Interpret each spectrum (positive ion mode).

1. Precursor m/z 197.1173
57.071	719	C4H9+
67.055	54	C5H7+
71.050	64	C4H7O+
80.948	48
81.034	103	C5H5O+
81.070	57	C6H9+
95.050	142	C6H7O+
95.086	79	C7H11+
97.029	574	C5H5O2+
99.045	246	C5H7O2+
107.085	49	C8H11+
109.102	81	C8H13+
123.044	350	C7H7O2+
137.096	90	C9H13O+
141.055	999	C7H9O3+
151.112	291	C10H15O+
179.107	597	C11H15O2+
197.117	456	precursor
Which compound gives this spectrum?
Ion C11H17O3+, likely [M+H]+ of C11H16O3; structure open. tR 570 s.

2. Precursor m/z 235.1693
57.071	72	C4H9+
85.029	46	C4H5O2+
95.086	58	C7H11+
109.101	61	C8H13+
119.086	54	C9H11+
121.101	129	C9H13+
133.101	42	C10H13+
137.097	61	C9H13O+
179.107	999	C11H15O2+
189.164	47	C14H21+
235.169	648	precursor
Identity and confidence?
Ion C15H23O2+, likely [M+H]+ of C15H22O2; structure open. tR 570 s.
Structure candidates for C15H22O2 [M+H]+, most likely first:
  3,5-Ditert-butyl-4-hydroxybenzaldehyde, CC(C)(C)c1cc(C=O)cc(C(C)(C)C)c1O: 0.12
  not listed: 0.88

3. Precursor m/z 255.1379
57.071	53	C4H9+
91.055	221	C7H7+
105.034	999	C7H5O+
115.055	178	C9H7+
131.085	95	C10H11+
135.081	55	C9H11O+
149.096	72	C10H13O+
159.081	194	C11H11O+
163.075	80	C10H11O2+
167.086	55	C13H11+
179.085	87	C14H11+
194.109	193	C15H14+•
199.076	86	C13H11O2+
209.133	325	C16H17+
222.104	401	C16H14O+•
227.143	118
237.127	205	C17H17O+
255.139	192	precursor
What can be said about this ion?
Ion C17H19O2+, likely [M+H]+ of C17H18O2; structure open. tR 572 s.

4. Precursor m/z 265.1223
81.070	15
95.086	14
121.102	14
191.107	40
209.060	190	C14H9O2+
218.073	30
219.080	51
219.117	16
220.192	33
222.103	15
223.111	20
236.084	17
237.091	421	C16H13O2+
247.111	36
248.120	16
249.091	39
250.099	20
265.122	999	precursor
Best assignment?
Ion C18H17O2+, likely [M+H]+ of C18H16O2; structure open. tR 573 s.
Structure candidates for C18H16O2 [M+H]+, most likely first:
  1,2-diethylanthracene-9,10-dione, CCc1ccc2c(c1CC)C(=O)c1ccccc1C2=O: 0.12
  1,3-diethylanthracene-9,10-dione, CCc1cc(CC)c2c(c1)C(=O)c1ccccc1C2=O: 0.04
  2,3-diethylanthracene-9,10-dione, CCc1cc2c(cc1CC)C(=O)c1ccccc1C2=O: 0.04
  not listed: 0.80

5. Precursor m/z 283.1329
57.070	34
81.070	49	C6H9+
93.070	39
95.086	42	C7H11+
209.059	84
209.132	43
223.111	37
237.091	233	C16H13O2+
241.122	41
265.122	999	C18H17O2+
265.155	46
283.134	42	precursor
Identity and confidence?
Ion C18H19O3+, likely [M+H]+ of C18H18O3; structure open. tR 573 s.

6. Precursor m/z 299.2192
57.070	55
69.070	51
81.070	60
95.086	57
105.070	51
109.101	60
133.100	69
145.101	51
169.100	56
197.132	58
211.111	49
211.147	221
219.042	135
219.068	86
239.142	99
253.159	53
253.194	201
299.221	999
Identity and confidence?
Composition C15H32NaO4+; not identified further. This ion alone may not settle the call. tR 573 s.

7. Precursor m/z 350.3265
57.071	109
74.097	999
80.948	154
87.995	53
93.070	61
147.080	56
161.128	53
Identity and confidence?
Fragments with one fitting formula: 93.070 C7H9+, 74.097 C4H12N+, 57.071 C4H9+. No formula scored well. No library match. tR 573 s.

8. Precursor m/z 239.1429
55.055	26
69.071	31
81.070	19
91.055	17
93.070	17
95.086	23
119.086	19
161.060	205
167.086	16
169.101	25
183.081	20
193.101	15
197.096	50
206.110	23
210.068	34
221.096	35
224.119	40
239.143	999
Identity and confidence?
Best ion formula, uncertain: C17H19O+. tR 577 s.

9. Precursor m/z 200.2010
50.049	10
55.055	9	C4H7+
57.071	106	C4H9+
69.071	16	C5H9+
71.050	9	C4H7O+
71.086	46	C5H11+
74.061	59	C3H8NO+
83.086	15	C6H11+
85.102	12	C6H13+
86.061	7
88.076	212	C4H10NO+
95.086	8
97.102	8
100.076	11	C5H10NO+
102.092	120	C5H12NO+
116.107	39	C6H14NO+
130.123	13	C7H16NO+
200.201	999	precursor
What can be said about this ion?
Likely Dodecanamide, CCCCCCCCCCCC(N)=O or a close isomer (C12H25NO, [M+H]+). Class: Fatty Acyls. tR 580 s.
Structure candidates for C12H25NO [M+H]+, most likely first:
  Dodecanamide, CCCCCCCCCCCC(N)=O: 0.76
  not listed: 0.24

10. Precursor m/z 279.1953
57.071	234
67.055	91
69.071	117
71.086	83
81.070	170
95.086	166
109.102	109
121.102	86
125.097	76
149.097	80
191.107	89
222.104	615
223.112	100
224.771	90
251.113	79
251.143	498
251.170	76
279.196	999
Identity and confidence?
Composition C17H27O3+; not identified further. tR 581 s.

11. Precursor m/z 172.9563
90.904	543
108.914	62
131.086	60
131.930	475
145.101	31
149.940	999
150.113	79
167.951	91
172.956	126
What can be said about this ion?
Likely inorganic or metal-containing ion. tR 582 s.

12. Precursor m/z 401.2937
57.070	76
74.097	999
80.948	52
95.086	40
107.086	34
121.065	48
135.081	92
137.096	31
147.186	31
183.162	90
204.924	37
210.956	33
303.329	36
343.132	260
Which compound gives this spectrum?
Fragments with one fitting formula: 135.081 C9H11O+, 74.097 C4H12N+, 57.070 C4H9+. No formula scored well. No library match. tR 582 s.

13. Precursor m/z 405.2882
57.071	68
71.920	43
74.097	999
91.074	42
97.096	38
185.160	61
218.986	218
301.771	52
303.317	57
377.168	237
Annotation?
Fragments with one fitting formula: 74.097 C4H12N+, 57.071 C4H9+. No formula scored well. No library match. tR 583 s.

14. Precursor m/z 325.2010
57.071	135	C4H9+
111.044	72	C6H7O2+
115.040	33
153.055	104	C8H9O3+
181.049	48	C9H9O4+
181.123	30
191.107	64	C12H15O2+
209.095	36
209.117	999	C12H17O3+
237.112	605	C13H17O4+
251.146	86
269.138	68	C14H21O5+
Best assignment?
Ion C18H29O5+, likely [M+H]+ of C18H28O5; structure open. tR 584 s.

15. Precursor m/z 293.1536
57.071	45	C4H9+
63.952	31
67.055	35	C5H7+
69.070	35	C5H9+
78.916	29
79.054	33	C6H7+
80.948	75
81.070	44	C6H9+
93.070	29	C7H9+
95.086	53	C7H11+
107.085	37	C8H11+
119.086	58	C9H11+
121.101	42	C9H13+
218.744	106
251.143	49
278.130	117
293.153	999	precursor
What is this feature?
Best ion formula, uncertain: C20H21O2+. This scan alone may not settle the call. tR 585 s.

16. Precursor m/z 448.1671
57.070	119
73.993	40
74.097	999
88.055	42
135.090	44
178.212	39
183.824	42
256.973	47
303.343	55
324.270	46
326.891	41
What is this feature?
Fragments with one fitting formula: 74.097 C4H12N+, 57.070 C4H9+. No formula scored well. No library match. tR 586 s.

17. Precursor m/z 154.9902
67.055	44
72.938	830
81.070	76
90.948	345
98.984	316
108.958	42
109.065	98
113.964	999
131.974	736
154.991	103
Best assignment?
Likely inorganic or metal-containing ion. tR 587 s.

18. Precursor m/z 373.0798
74.097	126
90.127	52
107.940	50
109.101	118	C8H13+
137.096	640	C9H13O+
149.059	64
153.103	94
183.102	57
234.975	999	C11H8BrO+
274.719	57
What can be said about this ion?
Best ion formula, uncertain: C20H22BrO2+. This ion alone may not settle the call. tR 588 s.

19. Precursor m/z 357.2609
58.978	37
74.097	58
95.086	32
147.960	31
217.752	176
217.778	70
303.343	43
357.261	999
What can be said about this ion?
Composition C18H38NaO5+; not identified further. This ion alone may not settle the call. tR 590 s.

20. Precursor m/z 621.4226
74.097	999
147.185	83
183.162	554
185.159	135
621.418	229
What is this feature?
Fragments with one fitting formula: 74.097 C4H12N+. Ranked ion formulas (unconfirmed): C33H57N4O7+ (score 0.09, explains 57%). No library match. tR 591 s.

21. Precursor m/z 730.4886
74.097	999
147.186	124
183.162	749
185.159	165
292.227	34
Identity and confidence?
Fragments with one fitting formula: 74.097 C4H12N+. Ranked ion formulas (unconfirmed): C42H68NO9+ (score 0.62, explains 72%). Top candidate: [M+H]+ of C42H67NO9. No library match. tR 592 s.

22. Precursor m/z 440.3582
57.071	181	C4H9+
71.086	170	C5H11+
74.097	194
85.102	141	C6H13+
89.060	999	C4H9O2+
133.086	484	C6H13O3+
177.112	81	C8H17O4+
283.173	80
What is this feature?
[M+NH4]+ of C22H46O7; a weak lead is CCCCCCCCCCOCCOCCOCCOCCOCCOCCO or something close to it. Class: Organooxygen compounds. tR 593 s.
Structure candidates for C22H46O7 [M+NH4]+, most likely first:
  CCCCCCCCCCOCCOCCOCCOCCOCCOCCO: 0.62
  CC(C)CCCCCCCOCCOCCOCCOCCOCCOCCO: 0.06
  not listed: 0.32

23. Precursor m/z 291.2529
57.071	282	C4H9+
71.086	211	C5H11+
80.948	51
85.102	175	C6H13+
89.060	999
93.070	31
95.086	47	C7H11+
105.069	34
107.071	50	C4H11O3+
107.086	39
109.101	35
123.116	36
133.086	91
139.075	37
151.097	187	C6H15O4+
175.111	39
Which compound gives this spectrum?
[M+H]+ of C16H34O4; a weak lead is 2-[2-(2-decoxyethoxy)ethoxy]ethanol, CCCCCCCCCCOCCOCCOCCO or something close to it. Class: Organooxygen compounds. tR 595 s.
Structure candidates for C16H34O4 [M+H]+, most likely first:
  2-[2-(2-decoxyethoxy)ethoxy]ethanol, CCCCCCCCCCOCCOCCOCCO: 0.52
  2-[2-(2-decan-2-yloxyethoxy)ethoxy]ethanol, CCCCCCCCC(C)OCCOCCOCCO: 0.04
  not listed: 0.44

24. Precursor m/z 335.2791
57.070	249	C4H9+
71.086	222	C5H11+
81.070	72	C6H9+
85.101	188	C6H13+
89.060	999
107.071	53	C4H11O3+
107.086	49	C8H11+
109.101	52	C8H13+
131.085	41	C10H11+
133.086	305
145.101	53	C11H13+
151.075	50
151.096	59	C6H15O4+
195.122	134
278.143	45
What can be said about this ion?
[M+H]+ of C18H38O5; a weak lead is 2-[2-[2-(2-decoxyethoxy)ethoxy]ethoxy]ethanol, CCCCCCCCCCOCCOCCOCCOCCO or something close to it. Class: Organooxygen compounds. tR 595 s.
Structure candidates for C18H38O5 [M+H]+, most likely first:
  2-[2-[2-(2-decoxyethoxy)ethoxy]ethoxy]ethanol, CCCCCCCCCCOCCOCCOCCOCCO: 0.69
  not listed: 0.31

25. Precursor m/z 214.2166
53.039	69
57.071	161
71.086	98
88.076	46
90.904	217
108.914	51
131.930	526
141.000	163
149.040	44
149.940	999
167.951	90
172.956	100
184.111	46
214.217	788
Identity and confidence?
Likely inorganic or metal-containing ion. tR 596 s.

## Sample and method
Source given for the study: environmental samples
MS platform: Q Exactive
Sample metadata: method: LC-MS/MS positive mode, Q Exactive; material: seawater dissolved organic matter (PPL extract); setting: CTD cast seawater
Dataset: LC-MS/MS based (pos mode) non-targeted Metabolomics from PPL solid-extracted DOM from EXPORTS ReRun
